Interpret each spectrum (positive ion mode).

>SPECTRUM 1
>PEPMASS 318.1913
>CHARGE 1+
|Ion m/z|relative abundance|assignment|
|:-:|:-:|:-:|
|95.0857|46|C7H11+|
|97.0647|451|C6H9O+|
|99.0441|999|C5H7O2+|
|101.0598|145|C5H9O2+|
|109.0651|63|C7H9O+|
|111.0440|51|C6H7O2+|
|113.0598|99|C6H9O2+|
|115.0755|386|C6H11O2+|
|123.0807|70|C8H11O+|
|141.0912|83|C8H13O2+|
|145.0501|56|C6H9O4+|
|157.0862|403|C8H13O3+|
|169.0865|70|C9H13O3+|
|318.1871|51||
Assignment: Likely formula C15H24O6 ([M+NH4]+, ion C15H28NO6+). tR 9.0 min.
Candidates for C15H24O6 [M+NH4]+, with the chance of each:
  11% CC=COC1C(C2COC(C)(C)O2)OC2OC(C)(C)OC21
  89% not listed

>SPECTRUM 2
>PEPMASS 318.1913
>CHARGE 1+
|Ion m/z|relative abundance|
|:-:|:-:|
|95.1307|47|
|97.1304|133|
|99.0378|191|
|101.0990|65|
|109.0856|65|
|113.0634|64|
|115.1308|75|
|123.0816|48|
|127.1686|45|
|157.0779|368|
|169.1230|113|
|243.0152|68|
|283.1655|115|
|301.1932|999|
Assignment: Ion formula C15H28NO6+; adduct and structure open. This scan alone may not settle the call. Much of the strong signal is not assigned to this ion. tR 9.0 min.

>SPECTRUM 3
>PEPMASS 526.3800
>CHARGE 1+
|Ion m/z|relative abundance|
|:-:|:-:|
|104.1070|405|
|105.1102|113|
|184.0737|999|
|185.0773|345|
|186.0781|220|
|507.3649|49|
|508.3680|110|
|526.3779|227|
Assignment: Ion formula probably C26H55NO7P+. Class: Glycerophospholipids. The selected precursor is its M+2 isotope peak. tR 9.1 min.

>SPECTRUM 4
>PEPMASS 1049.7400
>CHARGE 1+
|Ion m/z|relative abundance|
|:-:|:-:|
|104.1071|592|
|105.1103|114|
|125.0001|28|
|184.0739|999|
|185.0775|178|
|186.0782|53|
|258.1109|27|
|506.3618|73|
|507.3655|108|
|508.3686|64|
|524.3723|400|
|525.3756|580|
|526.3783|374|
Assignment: Ion formula probably C52H109N2O14P2+. The selected precursor is its M+2 isotope peak. tR 9.2 min.

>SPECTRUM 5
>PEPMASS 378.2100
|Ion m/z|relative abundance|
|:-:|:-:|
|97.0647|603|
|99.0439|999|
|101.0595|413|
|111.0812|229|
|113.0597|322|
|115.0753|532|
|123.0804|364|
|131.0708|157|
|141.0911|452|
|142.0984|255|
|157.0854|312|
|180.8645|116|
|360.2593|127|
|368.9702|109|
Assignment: Candidate ion formulas, none certain: C21H32NO3S+ (80% of fragment height); C15H33NNaO8+ (80% of fragment height). If right, neutral C21H31NO3S, [M+H]+. Under C21H32NO3S+: assigned ions: 157.0854 C8H13O3+, 141.0911 C8H13O2+, 131.0708 C6H11O3+, 123.0804 C8H11O+, 115.0753 C6H11O2+, 113.0597 C6H9O2+, 111.0812 C7H11O+, 101.0595 C5H9O2+, 99.0439 C5H7O2+, 97.0647 C6H9O+. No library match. tR 9.2 min.

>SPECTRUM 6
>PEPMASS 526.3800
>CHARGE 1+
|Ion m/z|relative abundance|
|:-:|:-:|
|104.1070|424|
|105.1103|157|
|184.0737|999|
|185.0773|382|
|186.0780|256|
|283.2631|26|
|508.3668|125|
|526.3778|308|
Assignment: Ion formula probably C26H55NO7P+. Class: Glycerophospholipids. The selected precursor is its M+2 isotope peak. tR 9.3 min.

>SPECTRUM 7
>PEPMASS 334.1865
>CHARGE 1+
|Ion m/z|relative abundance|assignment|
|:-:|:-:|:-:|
|95.0855|198|C7H11+|
|97.0648|901|C6H9O+|
|99.0439|673|C5H7O2+|
|101.0598|496|C5H9O2+|
|109.0652|257|C7H9O+|
|113.0600|662|C6H9O2+|
|115.0752|355|C6H11O2+|
|123.0808|244|C8H11O+|
|131.0707|446|C6H11O3+|
|157.0851|258||
|169.0860|521|C9H13O3+|
|215.1283|999|C11H19O4+|
|241.2750|217||
|316.2167|212||
Assignment: Ion formula probably C15H28NO7+. The call may need more than this one scan. tR 9.3 min.

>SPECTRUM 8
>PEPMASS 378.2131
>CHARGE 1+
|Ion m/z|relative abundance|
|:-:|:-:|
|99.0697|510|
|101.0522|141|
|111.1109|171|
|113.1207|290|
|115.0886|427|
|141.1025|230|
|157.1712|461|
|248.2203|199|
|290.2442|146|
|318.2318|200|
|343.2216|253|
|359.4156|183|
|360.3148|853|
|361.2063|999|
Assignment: No confident formula. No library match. tR 9.4 min.

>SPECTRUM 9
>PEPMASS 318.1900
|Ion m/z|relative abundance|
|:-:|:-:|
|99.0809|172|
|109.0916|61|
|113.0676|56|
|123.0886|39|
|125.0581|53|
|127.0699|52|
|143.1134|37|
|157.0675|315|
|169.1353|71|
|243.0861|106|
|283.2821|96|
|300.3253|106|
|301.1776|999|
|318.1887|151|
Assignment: Ion formula C15H28NO6+; adduct and structure open. This scan alone may not settle the call. Much of the strong signal is not assigned to this ion. tR 9.4 min.

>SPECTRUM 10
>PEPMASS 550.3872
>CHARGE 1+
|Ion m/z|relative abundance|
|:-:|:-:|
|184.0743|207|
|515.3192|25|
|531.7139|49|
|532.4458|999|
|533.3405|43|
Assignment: Ion formula probably C28H57NO7P+. Much of the strong signal is not assigned to this ion. tR 9.4 min.

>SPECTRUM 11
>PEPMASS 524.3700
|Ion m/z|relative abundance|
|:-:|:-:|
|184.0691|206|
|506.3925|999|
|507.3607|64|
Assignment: Ion formula C26H55NO7P+; adduct and structure open. This scan alone may not settle the call. Much of the strong signal is not assigned to this ion. tR 9.4 min.

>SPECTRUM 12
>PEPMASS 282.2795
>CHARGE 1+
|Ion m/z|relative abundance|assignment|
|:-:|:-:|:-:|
|95.0856|73|C7H11+|
|97.1012|119|C7H13+|
|109.1013|62|C8H13+|
|111.1170|86|C8H15+|
|114.0915|94|C6H12NO+|
|121.1015|69|C9H13+|
|128.1074|80|C7H14NO+|
|135.1172|107|C10H15+|
|142.1230|64|C8H16NO+|
|149.1329|101|C11H17+|
|163.1486|69||
|247.2427|344|C18H31+ (loss of H2O + NH3)|
|265.2533|309|C18H33O+ (loss of NH3)|
|282.2798|999|C18H36NO+ precursor|
Assignment: A weak lead: FA 18:1 amide, C18H35NO, [M+H]+. tR 9.5 min.

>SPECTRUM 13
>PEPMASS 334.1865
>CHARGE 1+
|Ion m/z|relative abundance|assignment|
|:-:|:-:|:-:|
|95.0855|255|C7H11+|
|97.0647|949|C6H9O+|
|99.0442|697|C5H7O2+|
|101.0599|542|C5H9O2+|
|109.0650|531|C7H9O+|
|111.0443|297|C6H7O2+|
|111.0807|314|C7H11O+|
|113.0598|559|C6H9O2+|
|115.0753|441|C6H11O2+|
|123.0805|396|C8H11O+|
|131.0703|497|C6H11O3+|
|169.0872|443||
|215.1280|999|C11H19O4+|
|316.2301|207||
Assignment: Ion formula probably C15H28NO7+. The call may need more than this one scan. tR 9.5 min.

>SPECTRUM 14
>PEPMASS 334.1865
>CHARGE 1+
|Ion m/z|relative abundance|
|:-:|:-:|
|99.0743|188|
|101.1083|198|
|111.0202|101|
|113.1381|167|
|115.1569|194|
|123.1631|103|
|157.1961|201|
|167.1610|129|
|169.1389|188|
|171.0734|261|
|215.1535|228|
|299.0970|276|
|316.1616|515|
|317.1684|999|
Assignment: Fragments with one fitting formula: 101.1083 C5H13N2+. No confident formula. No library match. tR 9.5 min.

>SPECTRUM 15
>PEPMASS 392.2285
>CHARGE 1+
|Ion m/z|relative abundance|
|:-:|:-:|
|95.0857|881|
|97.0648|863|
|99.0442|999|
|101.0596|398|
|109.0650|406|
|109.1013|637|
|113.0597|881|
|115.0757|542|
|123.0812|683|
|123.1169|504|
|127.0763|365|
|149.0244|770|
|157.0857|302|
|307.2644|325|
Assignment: Candidate ion formulas, none certain: C18H34NO8+ (78% of fragment height). If right, neutral C18H30O8, [M+NH4]+. Under C18H34NO8+: fragments: 157.0857 C8H13O3+, 149.0244 C8H5O3+, 127.0763 C7H11O2+, 123.1169 C9H15+, 123.0812 C8H11O+, 115.0757 C6H11O2+, 113.0597 C6H9O2+, 109.1013 C8H13+, 109.0650 C7H9O+, 101.0596 C5H9O2+, 99.0442 C5H7O2+, 97.0648 C6H9O+, 95.0857 C7H11+. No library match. tR 9.5 min.

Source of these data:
Organism or sample type: Homo sapiens
Mass spectrometer: LTQ Velos ETD
Material: blood plasma
Method: LC-MS/MS lipidomics, positive mode
Project: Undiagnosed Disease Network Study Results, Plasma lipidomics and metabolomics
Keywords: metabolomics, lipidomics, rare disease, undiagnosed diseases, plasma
